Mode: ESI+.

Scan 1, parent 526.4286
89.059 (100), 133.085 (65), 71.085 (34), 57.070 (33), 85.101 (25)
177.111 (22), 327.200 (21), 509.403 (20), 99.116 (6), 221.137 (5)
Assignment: Fragment formulas: 327.200 C14H31O8+, 85.101 C6H13+, 71.085 C5H11+, 57.070 C4H9+. [M+NH4]+ of C27H56O8; a weak lead is CCCCCCCCCCCCCOCCOCCOCCOCCOCCOCCOCCO or something close to it. Likely class: Organooxygen compounds. It comes off at 645 s.
Ranked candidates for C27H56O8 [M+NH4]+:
- CCCCCCCCCCCCCOCCOCCOCCOCCOCCOCCOCCO, p=69%
- CC(C)CCCCCCCCCCOCCOCCOCCOCCOCCOCCOCCO, p=4%
- not listed, p=27%

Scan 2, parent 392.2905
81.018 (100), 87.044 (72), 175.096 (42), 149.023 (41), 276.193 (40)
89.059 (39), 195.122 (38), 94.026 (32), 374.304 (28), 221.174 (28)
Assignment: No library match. Tentative formulas, best first: C20H43NO4P+ (score 0.12, explains 66%). By mass alone: 89.059 C4H9O2+, 87.044 C4H7O2+. Commonly read as 89.059 (polyethylene glycol unit), though other structures fit. It comes off at 645 s.

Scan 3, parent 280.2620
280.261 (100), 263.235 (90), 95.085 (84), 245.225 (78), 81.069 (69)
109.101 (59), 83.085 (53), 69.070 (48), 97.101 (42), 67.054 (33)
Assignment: Tentatively the lipid FA 18:2 amide (C18H33NO, [M+H]+). It comes off at 646 s.

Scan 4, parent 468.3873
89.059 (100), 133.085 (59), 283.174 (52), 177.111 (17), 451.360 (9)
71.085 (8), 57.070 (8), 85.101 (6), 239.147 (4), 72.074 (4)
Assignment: C24H54NO7+; most likely C24H50O7 as [M+NH4]+. No structure assigned. Likely class: Organooxygen compounds. It comes off at 647 s.
Ranked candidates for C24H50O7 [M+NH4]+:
- Hexaethylene glycol monododecyl ether, CCCCCCCCCCCCOCCOCCOCCOCCOCCOCCO, p=38%
- CCCCCCCCCCC(C)OCCOCCOCCOCCOCCOCCO (in silico), p=5%
- not listed, p=57%

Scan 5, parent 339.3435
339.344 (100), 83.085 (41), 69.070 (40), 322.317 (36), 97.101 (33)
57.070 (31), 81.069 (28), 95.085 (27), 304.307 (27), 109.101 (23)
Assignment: C22H44NO+; most likely C22H43NO as [M+H]+. No structure assigned. The selected precursor is its M+1 isotope peak. It comes off at 649 s.

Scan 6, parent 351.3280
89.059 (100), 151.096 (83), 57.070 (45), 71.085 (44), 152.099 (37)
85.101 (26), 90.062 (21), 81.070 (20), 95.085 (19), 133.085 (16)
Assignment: C19H44NO4+; most likely C19H40O4 as [M+NH4]+. No structure assigned. The selected precursor is its M+1 isotope peak. It comes off at 649 s.

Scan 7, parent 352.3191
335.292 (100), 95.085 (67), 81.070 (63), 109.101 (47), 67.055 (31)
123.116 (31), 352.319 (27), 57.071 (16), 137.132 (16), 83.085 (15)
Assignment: Tentatively the lipid FA 22:3 (C22H38O2, [M+NH4]+). It comes off at 651 s.

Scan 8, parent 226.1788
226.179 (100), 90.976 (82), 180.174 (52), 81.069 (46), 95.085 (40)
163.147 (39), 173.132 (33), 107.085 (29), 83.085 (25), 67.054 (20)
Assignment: Ion formula probably C13H24NO2+. It comes off at 652 s.

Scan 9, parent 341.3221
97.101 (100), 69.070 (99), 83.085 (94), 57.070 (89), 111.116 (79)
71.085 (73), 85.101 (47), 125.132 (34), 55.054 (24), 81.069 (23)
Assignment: Main product ions: 111.116 C8H15+, 97.101 C7H13+, 83.085 C6H11+, 71.085 C5H11+, 69.070 C5H9+, 57.070 C4H9+. Ion formula probably C22H45S+. It comes off at 655 s.
Ranked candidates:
- 1-ethylsulfanyl-3,7,11,15-tetramethylhexadec-2-ene, CCSCC=C(C)CCCC(C)CCCC(C)CCCC(C)C as [M+H]+, p=11%
- CC(=CC[S+](C)C)CCCC(C)CCCC(C)CCCC(C)C as [M]+, p=7%
- not listed, p=82%

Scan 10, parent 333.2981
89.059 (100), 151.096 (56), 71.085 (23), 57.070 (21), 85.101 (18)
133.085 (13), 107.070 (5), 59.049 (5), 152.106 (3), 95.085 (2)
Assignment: Peaks explained: 151.096 C6H15O4+, 85.101 C6H13+, 71.085 C5H11+, 57.070 C4H9+. [M+H]+ of C19H40O4; a weak lead is 2-[2-(2-tridecoxyethoxy)ethoxy]ethanol, CCCCCCCCCCCCCOCCOCCOCCO or something close to it. Likely class: Organooxygen compounds. It comes off at 656 s.
Ranked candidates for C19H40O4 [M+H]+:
- 2-[2-(2-tridecoxyethoxy)ethoxy]ethanol, CCCCCCCCCCCCCOCCOCCOCCO, p=64%
- 2-[2-[2-(11-methyldodecoxy)ethoxy]ethoxy]ethanol, CC(C)CCCCCCCCCCOCCOCCOCCO, p=4%
- not listed, p=32%

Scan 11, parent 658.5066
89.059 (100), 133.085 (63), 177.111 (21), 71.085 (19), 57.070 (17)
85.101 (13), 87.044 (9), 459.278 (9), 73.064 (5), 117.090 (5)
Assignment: Fragments: 177.111 C8H17O4+, 133.085 C6H13O3+, 89.059 C4H9O2+, 71.085 C5H11+. [M+NH4]+ of C33H68O11; a weak lead is C13-Alcohol-10-ethoxylate, CCCCCCCCCCCCCOCCOCCOCCOCCOCCOCCOCCOCCOCCOCCO or something close to it. It comes off at 656 s.
Ranked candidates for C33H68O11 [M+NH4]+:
- C13-Alcohol-10-ethoxylate, CCCCCCCCCCCCCOCCOCCOCCOCCOCCOCCOCCOCCOCCOCCO, p=38%
- CC(C)CCCCCCCCCCOCCOCCOCCOCCOCCOCCOCCOCCOCCOCCO, p=4%
- not listed, p=58%

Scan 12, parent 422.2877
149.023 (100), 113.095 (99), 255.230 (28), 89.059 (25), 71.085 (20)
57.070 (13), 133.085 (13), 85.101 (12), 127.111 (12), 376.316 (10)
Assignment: Main product ions: 255.230 C16H31O2+, 149.023 C8H5O3+, 113.095 C7H13O+. Ion formula probably C24H40NO5+. It comes off at 657 s.

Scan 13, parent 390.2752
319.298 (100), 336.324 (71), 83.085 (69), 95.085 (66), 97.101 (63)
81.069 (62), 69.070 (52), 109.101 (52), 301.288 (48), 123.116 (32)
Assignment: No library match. Formula: undetermined. By mass alone: 123.116 C9H15+, 109.101 C8H13+, 97.101 C7H13+, 95.085 C7H11+, 83.085 C6H11+, 81.069 C6H9+, 69.070 C5H9+. It comes off at 657 s.

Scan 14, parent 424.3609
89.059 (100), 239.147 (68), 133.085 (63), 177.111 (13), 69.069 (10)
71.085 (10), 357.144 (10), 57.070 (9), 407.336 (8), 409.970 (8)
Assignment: Likely Laureth-5, CCCCCCCCCCCCOCCOCCOCCOCCOCCO or a close isomer (C22H46O6, [M+NH4]+). It comes off at 659 s.
Ranked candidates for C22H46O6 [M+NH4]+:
- Laureth-5, CCCCCCCCCCCCOCCOCCOCCOCCOCCO, p=77%
- not listed, p=23%

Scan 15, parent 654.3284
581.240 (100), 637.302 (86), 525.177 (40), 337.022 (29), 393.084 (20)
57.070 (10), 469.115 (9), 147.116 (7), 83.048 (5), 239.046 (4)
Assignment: Fragment formulas: 637.302 C33H51O8P2+, 581.240 C29H43O8P2+, 525.177 C25H35O8P2+. [M+NH4]+ of C33H50O8P2; best candidate, uncertain: CC(C)(C)c1ccc(OP2(=O)OCC3(CO2)COP(=O)(Oc2ccc(C(C)(C)C)cc2C(C)(C)C)OC3)c(C(C)(C)C)c1. Likely class: Organic phosphoric acids and derivatives. It comes off at 659 s.
Ranked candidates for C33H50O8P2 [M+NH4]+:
- CC(C)(C)c1ccc(OP2(=O)OCC3(CO2)COP(=O)(Oc2ccc(C(C)(C)C)cc2C(C)(C)C)OC3)c(C(C)(C)C)c1, p=66%
- not listed, p=34%

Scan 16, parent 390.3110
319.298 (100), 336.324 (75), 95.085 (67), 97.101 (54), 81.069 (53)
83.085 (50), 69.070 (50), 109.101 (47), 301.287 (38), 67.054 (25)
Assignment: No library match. Formula: undetermined. By mass alone: 109.101 C8H13+, 97.101 C7H13+, 95.085 C7H11+, 83.085 C6H11+, 81.069 C6H9+, 69.070 C5H9+, 67.054 C5H7+. It comes off at 659 s.

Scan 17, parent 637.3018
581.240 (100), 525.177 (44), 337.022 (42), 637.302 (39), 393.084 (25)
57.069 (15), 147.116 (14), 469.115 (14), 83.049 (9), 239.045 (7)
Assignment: Fragment formulas: 581.240 C29H43O8P2+, 525.177 C25H35O8P2+, 393.084 C15H23O8P2+, 337.022 C11H15O8P2+, 147.116 C11H15+, 57.069 C4H9+. [M+H]+ of C33H50O8P2; best candidate, uncertain: CC(C)(C)c1ccc(OP2(=O)OCC3(CO2)COP(=O)(Oc2ccc(C(C)(C)C)cc2C(C)(C)C)OC3)c(C(C)(C)C)c1. It comes off at 659 s.
Ranked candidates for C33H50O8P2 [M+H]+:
- CC(C)(C)c1ccc(OP2(=O)OCC3(CO2)COP(=O)(Oc2ccc(C(C)(C)C)cc2C(C)(C)C)OC3)c(C(C)(C)C)c1, p=65%
- not listed, p=35%

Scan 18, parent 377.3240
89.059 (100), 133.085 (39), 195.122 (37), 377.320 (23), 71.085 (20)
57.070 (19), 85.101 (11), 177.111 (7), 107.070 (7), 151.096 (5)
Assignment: Peaks explained: 195.122 C8H19O5+, 85.101 C6H13+, 71.085 C5H11+, 57.070 C4H9+. [M+H]+ of C21H44O5; a weak lead is 2-[2-[2-(2-tridecoxyethoxy)ethoxy]ethoxy]ethanol, CCCCCCCCCCCCCOCCOCCOCCOCCO or something close to it. Likely class: Organooxygen compounds. It comes off at 660 s.
Ranked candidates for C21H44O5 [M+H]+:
- 2-[2-[2-(2-tridecoxyethoxy)ethoxy]ethoxy]ethanol, CCCCCCCCCCCCCOCCOCCOCCOCCO, p=58%
- not listed, p=42%

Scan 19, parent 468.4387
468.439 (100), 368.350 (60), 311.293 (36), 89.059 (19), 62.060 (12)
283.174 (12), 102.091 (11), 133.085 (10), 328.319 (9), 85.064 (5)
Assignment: [M+H]+ of C29H57NO3; a weak lead is CCCCCCCCCCCCCCCCCC(=O)OCCN1C(C)(C)CC(O)CC1(C)C or something close to it. It comes off at 660 s.
Ranked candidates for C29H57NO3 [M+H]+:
- CCCCCCCCCCCCCCCCCC(=O)OCCN1C(C)(C)CC(O)CC1(C)C, p=39%
- not listed, p=61%

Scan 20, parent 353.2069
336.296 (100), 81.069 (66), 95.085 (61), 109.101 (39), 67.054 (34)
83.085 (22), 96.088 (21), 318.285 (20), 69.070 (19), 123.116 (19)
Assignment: C18H34KO4+; most likely C18H34O4 as [M+K]+. No structure assigned. Another ion of the same compound would help confirm this. It comes off at 663 s.

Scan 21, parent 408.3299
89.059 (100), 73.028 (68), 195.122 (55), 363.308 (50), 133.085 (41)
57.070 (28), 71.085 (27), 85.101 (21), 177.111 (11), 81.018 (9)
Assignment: [M+NH4]+ of C21H42O6; a weak lead is 2-[2-[2-(2-dodecoxyethoxy)ethoxy]ethoxy]ethyl formate, CCCCCCCCCCCCOCCOCCOCCOCCOC=O or something close to it. It comes off at 664 s.
Ranked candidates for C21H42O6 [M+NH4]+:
- 2-[2-[2-(2-dodecoxyethoxy)ethoxy]ethoxy]ethyl formate, CCCCCCCCCCCCOCCOCCOCCOCCOC=O, p=69%
- not listed, p=31%

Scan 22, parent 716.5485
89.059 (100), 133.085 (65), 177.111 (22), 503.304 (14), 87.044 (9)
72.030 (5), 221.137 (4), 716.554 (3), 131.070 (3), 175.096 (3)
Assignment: C36H78NO12+; most likely C36H74O12 as [M+NH4]+. No structure assigned. It comes off at 666 s.
Ranked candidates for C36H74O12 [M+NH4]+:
- CCCCCCCCCCCCCCOCCOCCOCCOCCOCCOCCOCCOCCOCCOCCOCCO, p=46%
- not listed, p=54%

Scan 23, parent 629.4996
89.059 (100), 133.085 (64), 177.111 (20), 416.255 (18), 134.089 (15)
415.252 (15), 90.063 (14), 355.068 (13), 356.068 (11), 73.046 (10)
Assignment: C32H70NO10+; most likely C32H66O10 as [M+NH4]+. No structure assigned. Likely class: Organooxygen compounds. The selected precursor is its M+1 isotope peak. It comes off at 666 s.

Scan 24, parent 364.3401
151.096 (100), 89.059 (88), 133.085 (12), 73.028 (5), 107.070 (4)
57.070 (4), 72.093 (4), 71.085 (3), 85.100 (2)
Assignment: Fragments: 151.096 C6H15O4+, 107.070 C4H11O3+, 73.028 C3H5O2+. [M+NH4]+ of C20H42O4; a weak lead is 2-[2-(2-tetradecoxyethoxy)ethoxy]ethanol, CCCCCCCCCCCCCCOCCOCCOCCO or something close to it. It comes off at 668 s.
Ranked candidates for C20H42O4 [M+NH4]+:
- 2-[2-(2-tetradecoxyethoxy)ethoxy]ethanol, CCCCCCCCCCCCCCOCCOCCOCCO, p=59%
- not listed, p=41%

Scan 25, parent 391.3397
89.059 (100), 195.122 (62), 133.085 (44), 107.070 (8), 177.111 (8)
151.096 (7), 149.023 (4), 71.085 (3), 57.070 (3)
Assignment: Fragment formulas: 195.122 C8H19O5+, 151.096 C6H15O4+, 107.070 C4H11O3+. Likely 2-[2-[2-(2-tetradecoxyethoxy)ethoxy]ethoxy]ethanol, CCCCCCCCCCCCCCOCCOCCOCCOCCO or a close isomer (C22H46O5, [M+H]+). Likely class: Organooxygen compounds. It comes off at 669 s.
Ranked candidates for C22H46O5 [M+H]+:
- 2-[2-[2-(2-tetradecoxyethoxy)ethoxy]ethoxy]ethanol, CCCCCCCCCCCCCCOCCOCCOCCOCCO, p=72%
- not listed, p=28%

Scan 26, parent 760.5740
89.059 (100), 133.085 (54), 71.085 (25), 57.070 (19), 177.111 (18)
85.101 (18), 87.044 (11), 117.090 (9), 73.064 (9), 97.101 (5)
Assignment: Peaks explained: 177.111 C8H17O4+, 133.085 C6H13O3+, 89.059 C4H9O2+, 85.101 C6H13+, 71.085 C5H11+, 57.070 C4H9+. [M+NH4]+ of C38H78O13; a weak lead is CCCCCCCCCCCCCCOCCOCCOCCOCCOCCOCCOCCOCCOCCOCCOCCOCCO or something close to it. It comes off at 669 s.
Ranked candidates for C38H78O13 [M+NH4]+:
- CCCCCCCCCCCCCCOCCOCCOCCOCCOCCOCCOCCOCCOCCOCCOCCOCCO, p=53%
- not listed, p=47%

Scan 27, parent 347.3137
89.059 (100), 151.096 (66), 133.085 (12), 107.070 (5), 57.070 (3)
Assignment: Peaks explained: 151.096 C6H15O4+, 107.070 C4H11O3+. Likely 2-[2-(2-tetradecoxyethoxy)ethoxy]ethanol, CCCCCCCCCCCCCCOCCOCCOCCO or a close isomer (C20H42O4, [M+H]+). Likely class: Organooxygen compounds. It comes off at 670 s.
Ranked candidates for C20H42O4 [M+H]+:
- 2-[2-(2-tetradecoxyethoxy)ethoxy]ethanol, CCCCCCCCCCCCCCOCCOCCOCCO, p=74%
- not listed, p=26%

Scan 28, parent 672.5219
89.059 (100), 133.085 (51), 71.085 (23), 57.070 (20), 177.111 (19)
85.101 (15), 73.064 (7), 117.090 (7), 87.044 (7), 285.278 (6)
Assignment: [M+NH4]+ of C34H70O11; a weak lead is CCCCCCCCCCCCCCOCCOCCOCCOCCOCCOCCOCCOCCOCCOCCO or something close to it. It comes off at 671 s.
Ranked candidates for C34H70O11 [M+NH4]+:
- CCCCCCCCCCCCCCOCCOCCOCCOCCOCCOCCOCCOCCOCCOCCO, p=59%
- not listed, p=41%

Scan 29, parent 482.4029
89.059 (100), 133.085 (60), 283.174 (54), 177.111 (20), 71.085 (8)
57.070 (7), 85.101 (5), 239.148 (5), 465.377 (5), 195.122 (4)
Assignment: C25H56NO7+; most likely C25H52O7 as [M+NH4]+. No structure assigned. Likely class: Organooxygen compounds. It comes off at 672 s.
Ranked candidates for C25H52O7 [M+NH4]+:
- CCCCCCCCCCCCCOCCOCCOCCOCCOCCOCCO, p=27%
- CCCCCCCCCCCC(C)OCCOCCOCCOCCOCCOCCO (in silico), p=8%
- not listed, p=65%

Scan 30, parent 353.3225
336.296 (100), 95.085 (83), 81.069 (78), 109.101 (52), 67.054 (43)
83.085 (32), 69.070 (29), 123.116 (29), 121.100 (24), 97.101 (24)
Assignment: Ion formula C22H42NO2+; adduct and structure open. The selected precursor is its M+1 isotope peak. It comes off at 673 s.

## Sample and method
Method: laboratory 30
Run type: blank
Dataset: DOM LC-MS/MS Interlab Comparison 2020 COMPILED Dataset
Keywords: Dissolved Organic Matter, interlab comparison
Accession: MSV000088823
